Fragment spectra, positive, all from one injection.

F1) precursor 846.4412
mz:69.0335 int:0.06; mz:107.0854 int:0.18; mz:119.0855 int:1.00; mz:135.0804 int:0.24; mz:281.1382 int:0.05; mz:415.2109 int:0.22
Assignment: [2M+NH4]+ of C24H30O6; a weak lead is Eplerenone, COC(=O)C1CC2=CC(=O)CCC2(C)C23OC2CC2(C)C(CCC24CCC(=O)O4)C13 or something close to it. This ion alone may not settle the call. (p = 0.53). RT = 6.7 min.
Peak formulas, by exact mass: 69.0335 = C4H5O+ | 107.0854 = C8H11+ | 119.0855 = C9H11+ | 135.0804 = C9H11O+ | 281.1382 = C15H21O5+ | 415.2109 = C24H31O6+

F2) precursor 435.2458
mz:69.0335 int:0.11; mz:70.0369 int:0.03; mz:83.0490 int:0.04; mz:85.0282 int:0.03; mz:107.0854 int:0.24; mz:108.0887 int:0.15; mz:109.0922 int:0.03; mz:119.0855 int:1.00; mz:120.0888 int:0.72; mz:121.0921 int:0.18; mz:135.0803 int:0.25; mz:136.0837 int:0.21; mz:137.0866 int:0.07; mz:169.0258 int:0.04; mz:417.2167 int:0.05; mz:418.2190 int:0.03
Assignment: Low-mass fragments fit 135.0803 C9H11O+, 119.0855 C9H11+, 107.0854 C8H11+, 69.0335 C4H5O+. Formula candidates: C21H36N2NaO6+ (73% of fragment height). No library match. RT = 6.7 min

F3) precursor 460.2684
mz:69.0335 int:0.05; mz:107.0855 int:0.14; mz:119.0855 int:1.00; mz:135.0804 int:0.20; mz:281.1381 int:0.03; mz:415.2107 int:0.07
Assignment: Best ion formula, uncertain: C26H38NO6+. A better scan would help confirm this. (p = 0.70). RT = 6.7 min.
Peak formulas, by exact mass: 69.0335 = C4H5O+ | 107.0855 = C8H11+ | 119.0855 = C9H11+ | 135.0804 = C9H11O+ | 415.2107 = C24H31O6+ (loss of C2H7N)

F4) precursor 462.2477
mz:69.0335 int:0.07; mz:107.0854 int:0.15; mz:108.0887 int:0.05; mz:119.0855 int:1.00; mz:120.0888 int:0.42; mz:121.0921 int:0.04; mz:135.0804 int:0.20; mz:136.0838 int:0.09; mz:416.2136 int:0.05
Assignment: Low-mass fragments fit 135.0804 C9H11O+, 119.0855 C9H11+, 107.0854 C8H11+, 69.0335 C4H5O+. Formula: undetermined. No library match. RT = 6.7 min

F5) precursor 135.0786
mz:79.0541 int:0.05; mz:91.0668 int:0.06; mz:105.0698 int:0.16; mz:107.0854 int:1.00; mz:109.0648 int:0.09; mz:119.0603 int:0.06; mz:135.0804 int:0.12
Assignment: C9H11O+; most likely C9H10O as [M+H]+. No structure assigned. (p = 0.87). RT = 6.7 min.
Structure candidates for C9H10O [M+H]+, most likely first: 0.28 Cinnamic alcohol, OCC=Cc1ccccc1 | 0.11 2,4-Dimethylbenzaldehyde, Cc1ccc(C=O)c(C)c1 | 0.03 2-but-1-en-3-yn-2-ylpent-2-enal, C#CC(=C)C(C=O)=CCC | 0.58 other
Peak formulas, by exact mass: 79.0541 = C6H7+ (loss of C3H4O) | 105.0698 = C8H9+ (loss of CH2O) | 107.0854 = C8H11+ (loss of CO) | 109.0648 = C7H9O+ (loss of C2H2) | 135.0804 = precursor

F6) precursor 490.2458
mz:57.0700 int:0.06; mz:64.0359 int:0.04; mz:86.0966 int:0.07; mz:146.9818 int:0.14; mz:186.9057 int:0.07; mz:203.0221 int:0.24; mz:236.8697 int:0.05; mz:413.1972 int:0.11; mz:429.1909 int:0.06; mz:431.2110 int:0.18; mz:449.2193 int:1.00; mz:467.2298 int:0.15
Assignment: Low-mass fragments fit 86.0966 C5H12N+, 57.0700 C4H9+. Formula: undetermined. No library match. RT = 6.8 min

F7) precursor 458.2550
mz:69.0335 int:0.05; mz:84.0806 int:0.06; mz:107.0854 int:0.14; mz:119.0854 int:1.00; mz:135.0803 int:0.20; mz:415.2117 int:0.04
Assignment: Low-mass fragments fit 135.0803 C9H11O+, 119.0854 C9H11+, 107.0854 C8H11+, 84.0806 C5H10N+, 69.0335 C4H5O+. Formula candidates: C26H36NO6+ (97% of fragment height). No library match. RT = 6.7 min

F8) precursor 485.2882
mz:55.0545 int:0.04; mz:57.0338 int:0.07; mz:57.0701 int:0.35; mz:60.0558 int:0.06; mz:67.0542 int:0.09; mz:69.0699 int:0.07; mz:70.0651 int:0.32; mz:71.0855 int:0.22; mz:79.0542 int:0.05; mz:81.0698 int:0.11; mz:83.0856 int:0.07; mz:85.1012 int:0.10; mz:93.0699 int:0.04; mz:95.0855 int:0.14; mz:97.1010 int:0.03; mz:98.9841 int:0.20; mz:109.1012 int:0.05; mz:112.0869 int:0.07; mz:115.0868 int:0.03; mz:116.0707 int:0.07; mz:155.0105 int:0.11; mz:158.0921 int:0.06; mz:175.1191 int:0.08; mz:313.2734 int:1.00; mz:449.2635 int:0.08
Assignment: Low-mass fragments fit 158.0921 C6H12N3O2+, 116.0707 C5H10NO2+, 112.0869 C5H10N3+, 109.1012 C8H13+, 95.0855 C7H11+, 85.1012 C6H13+, 83.0856 C6H11+, 81.0698 C6H9+, 79.0542 C6H7+, 71.0855 C5H11+, 70.0651 C4H8N+, 69.0699 C5H9+, 67.0542 C5H7+, 57.0701 C4H9+, 57.0338 C3H5O+. Often a marker: 70.0651 (proline immonium); isomers are possible. Formula: undetermined. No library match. RT = 6.7 min

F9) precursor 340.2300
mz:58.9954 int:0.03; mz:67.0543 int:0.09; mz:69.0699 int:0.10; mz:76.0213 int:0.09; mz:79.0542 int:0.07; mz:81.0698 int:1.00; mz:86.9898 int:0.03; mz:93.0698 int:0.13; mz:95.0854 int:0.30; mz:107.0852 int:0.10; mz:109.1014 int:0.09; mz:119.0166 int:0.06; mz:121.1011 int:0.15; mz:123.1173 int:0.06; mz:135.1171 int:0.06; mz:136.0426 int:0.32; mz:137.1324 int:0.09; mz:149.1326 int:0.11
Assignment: [M+H]+ of C19H33NO2S, probably S-[(2E,6E)-farnesyl]-cysteine methyl ester, COC(=O)C(N)CSCC=C(C)CCC=C(C)CCC=C(C)C. (p = 0.77). RT = 6.5 min.
Structure candidates for C19H33NO2S [M+H]+, most likely first: 0.77 S-[(2E,6E)-farnesyl]-cysteine methyl ester, COC(=O)C(N)CSCC=C(C)CCC=C(C)CCC=C(C)C | 0.23 other
Peak formulas, by exact mass: 67.0543 = C5H7+ | 69.0699 = C5H9+ from *CC=C(C)C | 76.0213 = C2H6NS+ | 79.0542 = C6H7+ | 81.0698 = C6H9+ | 93.0698 = C7H9+ | 95.0854 = C7H11+ | 107.0852 = C8H11+ | 109.1014 = C8H13+ | 119.0166 = C4H7O2S+ | 121.1011 = C9H13+ | 123.1173 = C9H15+ from *C=C(C)CCC=C(C)C | 135.1171 = C10H15+ | 136.0426 = C4H10NO2S+ from *SCC(N)C(=O)OC | 137.1324 = C10H17+ from *CC=C(C)CCC=C(C)C | 149.1326 = C11H17+ (loss of C8H17NO2S)

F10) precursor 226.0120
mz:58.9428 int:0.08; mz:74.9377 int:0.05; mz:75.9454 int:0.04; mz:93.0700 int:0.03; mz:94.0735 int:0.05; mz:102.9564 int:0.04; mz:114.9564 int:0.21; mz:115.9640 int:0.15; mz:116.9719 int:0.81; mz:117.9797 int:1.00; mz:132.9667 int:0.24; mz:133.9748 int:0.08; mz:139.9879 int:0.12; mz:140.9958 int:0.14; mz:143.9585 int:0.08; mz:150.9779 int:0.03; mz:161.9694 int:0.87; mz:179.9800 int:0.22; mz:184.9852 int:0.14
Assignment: Likely inorganic or metal-containing ion. (p = 0.80). RT = 6.7 min

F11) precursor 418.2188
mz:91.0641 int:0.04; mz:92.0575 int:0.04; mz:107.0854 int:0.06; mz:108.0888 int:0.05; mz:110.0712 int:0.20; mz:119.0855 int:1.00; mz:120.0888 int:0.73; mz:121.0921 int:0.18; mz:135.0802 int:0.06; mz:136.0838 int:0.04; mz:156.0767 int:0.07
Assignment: Low-mass fragments fit 156.0767 C6H10N3O2+, 135.0802 C9H11O+, 119.0855 C9H11+, 110.0712 C5H8N3+, 107.0854 C8H11+. Often a marker: 110.0712 (histidine immonium); isomers are possible. Formula candidates: C19H36N3O3S2+ (79% of fragment height). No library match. RT = 6.7 min

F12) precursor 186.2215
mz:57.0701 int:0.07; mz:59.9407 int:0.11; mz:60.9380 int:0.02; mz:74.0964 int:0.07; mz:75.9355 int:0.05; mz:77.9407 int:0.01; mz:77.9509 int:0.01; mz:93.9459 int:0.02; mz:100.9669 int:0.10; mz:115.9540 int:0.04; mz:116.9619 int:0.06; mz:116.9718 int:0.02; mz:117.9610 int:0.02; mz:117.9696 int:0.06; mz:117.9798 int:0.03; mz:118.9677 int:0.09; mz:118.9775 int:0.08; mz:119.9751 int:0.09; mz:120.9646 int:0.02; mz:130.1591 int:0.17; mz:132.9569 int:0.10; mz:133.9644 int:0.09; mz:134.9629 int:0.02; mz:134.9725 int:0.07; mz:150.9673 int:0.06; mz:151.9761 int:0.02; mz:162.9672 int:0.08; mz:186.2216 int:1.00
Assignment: Ion formula C12H28N+; adduct and structure open. RT = 6.6 min

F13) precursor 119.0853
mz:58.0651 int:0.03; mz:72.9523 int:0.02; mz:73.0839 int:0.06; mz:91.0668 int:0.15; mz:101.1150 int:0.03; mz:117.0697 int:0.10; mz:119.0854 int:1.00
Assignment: Ion formula C9H11+; adduct and structure open. A better scan would help confirm this. RT = 6.8 min

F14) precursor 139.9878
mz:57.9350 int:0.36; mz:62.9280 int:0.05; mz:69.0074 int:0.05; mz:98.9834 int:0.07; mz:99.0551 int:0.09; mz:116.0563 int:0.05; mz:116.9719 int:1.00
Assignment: Likely inorganic or metal-containing ion. A better scan would help confirm this. (p = 0.78). RT = 6.8 min

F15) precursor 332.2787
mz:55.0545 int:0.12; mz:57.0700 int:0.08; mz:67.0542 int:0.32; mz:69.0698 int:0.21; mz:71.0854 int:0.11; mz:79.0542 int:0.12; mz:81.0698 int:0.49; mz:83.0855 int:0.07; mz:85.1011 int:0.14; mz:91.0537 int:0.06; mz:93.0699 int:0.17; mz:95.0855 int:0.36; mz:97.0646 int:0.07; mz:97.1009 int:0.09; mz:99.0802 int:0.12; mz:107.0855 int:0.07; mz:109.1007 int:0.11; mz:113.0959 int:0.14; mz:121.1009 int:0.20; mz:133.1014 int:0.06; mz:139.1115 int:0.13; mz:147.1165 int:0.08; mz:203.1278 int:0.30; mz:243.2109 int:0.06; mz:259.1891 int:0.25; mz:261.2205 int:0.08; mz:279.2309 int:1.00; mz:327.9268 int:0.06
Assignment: C18H38NO4+; most likely C18H34O4 as [M+NH4]+. No structure assigned. (p = 0.88). RT = 6.7 min.
Peak formulas, by exact mass: 55.0545 = C4H7+ | 57.0700 = C4H9+ | 67.0542 = C5H7+ | 69.0698 = C5H9+ | 71.0854 = C5H11+ | 79.0542 = C6H7+ | 81.0698 = C6H9+ | 83.0855 = C6H11+ | 85.1011 = C6H13+ | 91.0537 = C7H7+ | 93.0699 = C7H9+ | 95.0855 = C7H11+ | 97.0646 = C6H9O+ | 97.1009 = C7H13+ | 99.0802 = C6H11O+ | 107.0855 = C8H11+ | 109.1007 = C8H13+ | 113.0959 = C7H13O+ | 121.1009 = C9H13+ | 133.1014 = C10H13+ (loss of C8H25NO4) | 139.1115 = C9H15O+ (loss of C9H23NO3) | 147.1165 = C11H15+ (loss of C7H23NO4) | 203.1278 = C10H19O4+ (loss of C8H19N) | 243.2109 = C18H27+ (loss of H11NO4) | 261.2205 = C18H29O+ (loss of H9NO3) | 279.2309 = C18H31O2+ (loss of 2 H2O + NH3)

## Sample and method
Species: Mus musculus
Acquired on: Q Exactive
Run details: genotype: wild type; material: jejunum; extract: 70% methanol
Title: BAAT knockout mouse metabolome
Keywords: Mouse, bile acid, BAAT
